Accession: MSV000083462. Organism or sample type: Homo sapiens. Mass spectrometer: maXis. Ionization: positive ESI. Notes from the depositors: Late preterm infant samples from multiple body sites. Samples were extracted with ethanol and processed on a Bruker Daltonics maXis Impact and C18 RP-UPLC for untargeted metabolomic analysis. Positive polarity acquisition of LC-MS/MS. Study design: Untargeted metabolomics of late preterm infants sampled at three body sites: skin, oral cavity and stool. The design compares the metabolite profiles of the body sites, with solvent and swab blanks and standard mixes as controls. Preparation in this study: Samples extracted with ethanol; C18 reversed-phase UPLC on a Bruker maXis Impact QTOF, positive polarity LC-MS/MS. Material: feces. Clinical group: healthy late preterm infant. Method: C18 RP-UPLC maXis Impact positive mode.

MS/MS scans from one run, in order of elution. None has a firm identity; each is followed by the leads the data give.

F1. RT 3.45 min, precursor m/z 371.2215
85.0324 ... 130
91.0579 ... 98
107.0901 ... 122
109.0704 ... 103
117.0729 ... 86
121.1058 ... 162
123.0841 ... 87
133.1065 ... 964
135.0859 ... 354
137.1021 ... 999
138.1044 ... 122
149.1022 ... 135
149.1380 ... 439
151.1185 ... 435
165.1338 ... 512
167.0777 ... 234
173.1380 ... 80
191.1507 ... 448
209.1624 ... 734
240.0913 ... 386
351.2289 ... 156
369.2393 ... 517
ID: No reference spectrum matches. No formula scored well. Low-mass fragments fit 149.1380 C5H17N4O+.

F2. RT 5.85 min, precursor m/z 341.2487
85.0318 ... 55
87.0574 ... 158
88.0412 ... 48
93.0711 ... 130 [C7H9+]
95.0861 ... 129 [C7H11+]
105.0351 ... 999 [C7H5O+]
107.0879 ... 53
109.0647 ... 66 [C7H9O+]
109.1028 ... 92 [C8H13+]
119.0872 ... 67 [C9H11+]
121.1038 ... 103
133.0636 ... 310 [C9H9O+]
135.1190 ... 128
145.1014 ... 52 [C11H13+]
147.1213 ... 56
149.0607 ... 49 [C9H9O2+]
163.0776 ... 856
164.0829 ... 103
171.1185 ... 53 [C13H15+]
245.0746 ... 69
247.0899 ... 61
259.1753 ... 74
ID: Ion formula probably C23H33O2+. (p = 0.54)

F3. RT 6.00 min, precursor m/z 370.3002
85.0296 ... 117 [C4H5O2+]
95.0860 ... 38
105.0347 ... 229 [C7H5O+]
121.1026 ... 35
149.0612 ... 999 [C9H9O2+]
268.2704 ... 34
ID: Tentatively the lipid CAR 14:1 (C21H40NO4, [M]+). This scan alone may not settle the call. (p = 0.56)

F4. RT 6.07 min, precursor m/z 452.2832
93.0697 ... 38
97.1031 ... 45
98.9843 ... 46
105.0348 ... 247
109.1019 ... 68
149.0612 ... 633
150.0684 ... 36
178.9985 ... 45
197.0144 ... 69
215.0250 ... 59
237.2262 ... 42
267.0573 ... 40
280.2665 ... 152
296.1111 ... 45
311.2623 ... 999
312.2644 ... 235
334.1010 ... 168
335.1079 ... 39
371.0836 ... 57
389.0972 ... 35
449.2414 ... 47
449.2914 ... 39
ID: Ion formula probably C21H43NO7P+. This scan alone may not settle the call.

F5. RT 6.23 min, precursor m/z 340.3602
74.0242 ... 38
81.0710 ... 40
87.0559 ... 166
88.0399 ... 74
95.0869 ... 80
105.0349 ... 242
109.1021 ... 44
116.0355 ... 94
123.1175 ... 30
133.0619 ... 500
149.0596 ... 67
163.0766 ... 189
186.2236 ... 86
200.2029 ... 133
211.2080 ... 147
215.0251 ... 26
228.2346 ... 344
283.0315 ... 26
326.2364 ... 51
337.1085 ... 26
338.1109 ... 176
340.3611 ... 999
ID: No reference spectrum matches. No formula scored well. Low-mass fragments fit 123.1175 C9H15+, 109.1021 C8H13+, 95.0869 C7H11+, 88.0399 C3H6NO2+, 87.0559 C3H7N2O+, 81.0710 C6H9+, 74.0242 C2H4NO2+.

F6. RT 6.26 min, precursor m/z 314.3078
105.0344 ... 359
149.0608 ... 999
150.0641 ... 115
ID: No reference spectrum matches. Tentative formulas, best first: C19H40NO2+ 0.82. Top candidate: [M+H]+ of C19H39NO2.

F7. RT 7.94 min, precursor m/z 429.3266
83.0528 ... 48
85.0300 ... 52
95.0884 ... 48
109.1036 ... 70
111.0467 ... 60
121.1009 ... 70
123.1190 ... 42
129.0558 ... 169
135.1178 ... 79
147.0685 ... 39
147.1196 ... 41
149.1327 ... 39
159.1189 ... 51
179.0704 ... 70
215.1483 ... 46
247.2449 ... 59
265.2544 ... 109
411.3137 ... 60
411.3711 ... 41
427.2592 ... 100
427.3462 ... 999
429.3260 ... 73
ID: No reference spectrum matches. No formula scored well. Low-mass fragments fit 135.1178 C10H15+, 85.0300 C4H5O2+.
